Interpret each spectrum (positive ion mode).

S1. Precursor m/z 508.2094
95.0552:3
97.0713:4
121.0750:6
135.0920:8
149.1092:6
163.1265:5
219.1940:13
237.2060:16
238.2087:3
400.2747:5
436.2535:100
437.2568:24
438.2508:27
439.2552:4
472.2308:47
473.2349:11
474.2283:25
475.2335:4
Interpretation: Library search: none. Formula: undetermined. Precursor loses HCl to 472.2308. Small ions: 135.0920 C8H11N2+. Eluted at 4.2 min.

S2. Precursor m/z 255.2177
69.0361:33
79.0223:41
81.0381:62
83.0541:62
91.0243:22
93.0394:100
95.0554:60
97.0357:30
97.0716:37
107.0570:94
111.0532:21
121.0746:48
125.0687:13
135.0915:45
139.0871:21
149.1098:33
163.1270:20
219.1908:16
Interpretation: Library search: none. Formula: undetermined. Small ions: 139.0871 C7H11N2O+. Eluted at 4.1 min.

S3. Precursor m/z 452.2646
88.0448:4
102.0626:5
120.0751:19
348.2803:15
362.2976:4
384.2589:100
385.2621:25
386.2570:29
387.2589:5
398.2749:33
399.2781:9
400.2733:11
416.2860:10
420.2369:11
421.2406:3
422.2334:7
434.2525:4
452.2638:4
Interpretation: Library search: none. Formula: undetermined. Precursor loses CH4O to 420.2369, HCl to 416.2860. Eluted at 3.8 min.

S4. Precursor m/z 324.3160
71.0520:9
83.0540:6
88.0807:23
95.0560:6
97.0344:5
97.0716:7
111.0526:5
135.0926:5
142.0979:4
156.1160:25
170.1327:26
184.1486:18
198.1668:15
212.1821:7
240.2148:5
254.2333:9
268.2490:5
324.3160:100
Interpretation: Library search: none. Formula: undetermined. Eluted at 5.0 min.

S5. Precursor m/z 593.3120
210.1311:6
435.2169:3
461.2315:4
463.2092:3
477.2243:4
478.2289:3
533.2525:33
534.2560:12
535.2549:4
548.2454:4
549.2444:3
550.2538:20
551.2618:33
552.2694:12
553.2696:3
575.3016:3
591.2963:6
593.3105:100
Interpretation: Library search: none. Ranked ion formulas (unconfirmed): C27H49N2O10S+ (71% of fragment height). Eluted at 5.3 min.

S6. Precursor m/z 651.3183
476.2225:9 <C32H30NO3+>
531.2387:24 <C33H31N4O3+>
532.2420:10
547.2275:9 <C37H29N3O2+•>
549.2508:27 <C33H33N4O4+>
550.2490:10 <C37H32N3O2+>
573.2825:48 <C33H39N3O6+•>
574.2905:14 <C33H40N3O6+ (loss of C5H3N)>
590.2798:12 <C37H38N2O5+•>
591.2655:18
591.3185:83
592.3280:18
607.2560:13 <C35H35N4O6+ (loss of C3H8)>
609.2729:41 <C35H37N4O6+ (loss of C3H6)>
610.2751:13
633.3100:14
649.3012:27
651.3182:100 <C38H43N4O6+ precursor>
Interpretation: Likely formula C38H42N4O6 ([M+H]+, ion C38H43N4O6+). A better scan would help confirm this. Confidence 0.86. Eluted at 5.4 min.

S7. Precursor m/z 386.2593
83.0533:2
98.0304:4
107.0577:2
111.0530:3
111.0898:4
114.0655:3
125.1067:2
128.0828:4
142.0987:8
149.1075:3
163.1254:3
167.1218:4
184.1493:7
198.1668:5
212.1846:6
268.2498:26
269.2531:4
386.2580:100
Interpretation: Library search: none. Formula: undetermined. Small ions: 149.1075 C9H13N2+. Eluted at 3.5 min.

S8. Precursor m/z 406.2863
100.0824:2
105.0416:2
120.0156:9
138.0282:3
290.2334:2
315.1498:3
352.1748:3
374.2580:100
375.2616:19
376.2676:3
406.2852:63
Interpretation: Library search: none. Ranked ion formulas (unconfirmed): C26H36N3O+ (34% of fragment height). Eluted at 3.5 min.

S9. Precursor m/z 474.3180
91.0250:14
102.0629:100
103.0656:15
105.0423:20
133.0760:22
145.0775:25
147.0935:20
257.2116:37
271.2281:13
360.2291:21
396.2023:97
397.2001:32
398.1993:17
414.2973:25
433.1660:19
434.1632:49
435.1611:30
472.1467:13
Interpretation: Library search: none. Formula: undetermined. Small ions: 133.0760 C8H9N2+. Eluted at 4.7 min.

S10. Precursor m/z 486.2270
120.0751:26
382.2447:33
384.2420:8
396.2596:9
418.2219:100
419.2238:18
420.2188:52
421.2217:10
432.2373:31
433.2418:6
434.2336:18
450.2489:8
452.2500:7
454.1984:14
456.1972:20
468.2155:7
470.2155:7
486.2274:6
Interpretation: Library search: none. Ranked ion formulas (unconfirmed): C18H42NNaO8PS+ (62% of fragment height). Assuming C18H42NNaO8PS+: fragment formulas: 468.2155 C18H40NNaO7PS+, 454.1984 C17H38NNaO7PS+, 434.2336 C17H41NO7PS+, 420.2188 C16H39NO7PS+. Eluted at 4.0 min.

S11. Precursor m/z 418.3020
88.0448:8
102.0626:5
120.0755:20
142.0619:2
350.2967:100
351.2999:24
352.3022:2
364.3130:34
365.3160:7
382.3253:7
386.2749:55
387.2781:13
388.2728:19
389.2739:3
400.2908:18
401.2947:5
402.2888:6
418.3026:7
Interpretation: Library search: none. Formula: undetermined. Precursor loses H2O to 400.2908, CH4O to 386.2749. Eluted at 4.4 min.

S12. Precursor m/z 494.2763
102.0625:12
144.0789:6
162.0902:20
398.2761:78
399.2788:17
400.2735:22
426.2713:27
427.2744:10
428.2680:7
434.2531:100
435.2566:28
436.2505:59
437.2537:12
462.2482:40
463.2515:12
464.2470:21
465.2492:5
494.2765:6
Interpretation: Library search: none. Formula: undetermined. Precursor loses CH4O to 462.2482, C2H4O2 to 434.2531. Eluted at 5.2 min.

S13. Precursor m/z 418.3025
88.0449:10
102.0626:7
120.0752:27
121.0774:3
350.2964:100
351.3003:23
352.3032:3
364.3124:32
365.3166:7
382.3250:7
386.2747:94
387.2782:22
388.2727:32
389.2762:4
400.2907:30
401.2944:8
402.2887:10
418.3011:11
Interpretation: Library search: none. Formula: undetermined. Precursor loses H2O to 400.2907, CH4O to 386.2747. Eluted at 4.3 min.

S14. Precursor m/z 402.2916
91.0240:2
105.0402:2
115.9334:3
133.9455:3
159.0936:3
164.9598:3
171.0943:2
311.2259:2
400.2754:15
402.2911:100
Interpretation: Tentative composition C27H36N3+. A better scan would help confirm this. Eluted at 3.7 min.

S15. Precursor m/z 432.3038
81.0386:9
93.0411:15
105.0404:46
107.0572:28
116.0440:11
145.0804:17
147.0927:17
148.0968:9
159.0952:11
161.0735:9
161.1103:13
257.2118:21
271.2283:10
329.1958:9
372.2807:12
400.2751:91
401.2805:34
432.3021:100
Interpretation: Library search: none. Formula: undetermined. Small ions: 148.0968 C6H14NO3+. Eluted at 4.1 min.

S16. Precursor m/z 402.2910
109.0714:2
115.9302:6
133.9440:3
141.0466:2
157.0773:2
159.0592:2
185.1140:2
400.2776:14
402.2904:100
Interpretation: Tentative composition C27H36N3+. A better scan would help confirm this. Eluted at 3.7 min.

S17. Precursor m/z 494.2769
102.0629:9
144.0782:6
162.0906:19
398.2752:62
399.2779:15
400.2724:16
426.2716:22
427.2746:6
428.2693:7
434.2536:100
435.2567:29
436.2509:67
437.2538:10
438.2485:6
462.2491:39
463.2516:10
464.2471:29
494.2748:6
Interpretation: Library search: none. Formula: undetermined. Precursor loses CH4O to 462.2491, C2H4O2 to 434.2536. Eluted at 5.2 min.

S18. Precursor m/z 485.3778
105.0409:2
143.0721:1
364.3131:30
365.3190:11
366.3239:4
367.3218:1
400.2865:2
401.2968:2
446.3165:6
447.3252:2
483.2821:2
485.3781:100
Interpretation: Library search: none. Ranked ion formulas (unconfirmed): C35H49O+ (40% of fragment height). Eluted at 5.4 min.

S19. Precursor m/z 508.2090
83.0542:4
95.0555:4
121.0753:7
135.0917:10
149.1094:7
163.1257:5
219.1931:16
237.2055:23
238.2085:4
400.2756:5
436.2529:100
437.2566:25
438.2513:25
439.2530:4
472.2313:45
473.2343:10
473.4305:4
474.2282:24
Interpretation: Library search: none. Formula: undetermined. Precursor loses HCl to 472.2313. Small ions: 135.0917 C8H11N2+. Eluted at 4.1 min.

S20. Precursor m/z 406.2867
98.0306:3
120.0167:8
138.0270:3
277.1989:2
374.2593:100 <C25H32N3+ (loss of CH4O)>
375.2624:21
376.2638:3
406.2859:66 <C26H36N3O+ precursor>
Interpretation: Tentatively CCCC1CCCCCCCc2cc1c(CC=C1N=C(c3ccc[nH]3)C=C1OC)[nH]2 or a related isomer (C26H35N3O, [M+H]+). Confidence 0.50. Eluted at 3.5 min.

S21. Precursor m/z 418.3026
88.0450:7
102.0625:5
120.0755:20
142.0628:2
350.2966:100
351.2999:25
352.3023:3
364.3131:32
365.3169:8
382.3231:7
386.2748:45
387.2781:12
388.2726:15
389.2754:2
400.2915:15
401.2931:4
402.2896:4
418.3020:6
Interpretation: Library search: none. Formula: undetermined. Precursor loses H2O to 400.2915, CH4O to 386.2748. Eluted at 4.3 min.

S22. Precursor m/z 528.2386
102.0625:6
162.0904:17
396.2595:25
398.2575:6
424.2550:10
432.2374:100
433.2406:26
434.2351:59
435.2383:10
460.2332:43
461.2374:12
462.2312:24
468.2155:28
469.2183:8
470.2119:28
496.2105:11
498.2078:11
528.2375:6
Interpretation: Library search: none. Formula: undetermined. Precursor loses CH4O to 496.2105, C2H4O2 to 468.2155. Eluted at 4.8 min.

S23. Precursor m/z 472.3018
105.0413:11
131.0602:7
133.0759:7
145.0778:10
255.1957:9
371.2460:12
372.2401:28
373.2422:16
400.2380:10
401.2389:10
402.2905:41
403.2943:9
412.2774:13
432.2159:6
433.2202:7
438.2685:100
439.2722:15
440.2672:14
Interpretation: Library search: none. Formula: undetermined. Small ions: 133.0759 C8H9N2+, 131.0602 C8H7N2+. Eluted at 3.9 min.

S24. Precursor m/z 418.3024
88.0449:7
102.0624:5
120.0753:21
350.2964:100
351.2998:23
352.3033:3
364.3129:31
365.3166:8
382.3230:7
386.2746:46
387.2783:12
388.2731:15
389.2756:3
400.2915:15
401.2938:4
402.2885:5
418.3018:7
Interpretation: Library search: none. Formula: undetermined. Precursor loses H2O to 400.2915, CH4O to 386.2746. Eluted at 4.4 min.

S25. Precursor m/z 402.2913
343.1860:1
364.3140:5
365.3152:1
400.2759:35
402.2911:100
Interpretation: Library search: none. Ranked ion formulas (unconfirmed): C27H36N3+ (49% of fragment height). Eluted at 4.3 min.

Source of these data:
Organism or sample type: Moorena bouillonii
Instrument: impact HD
Shrimp association: shrimp
Setting: American Samoa
Extract: dichloromethane-methanol (2:1)
Material: cyanobacterial biomass
Latitude and longitude as deposited: 14.33 S, 170.80 W
Data set: Moorena bouillonii extracts
Tags: Cyanobacterium, Moorena bouillonii
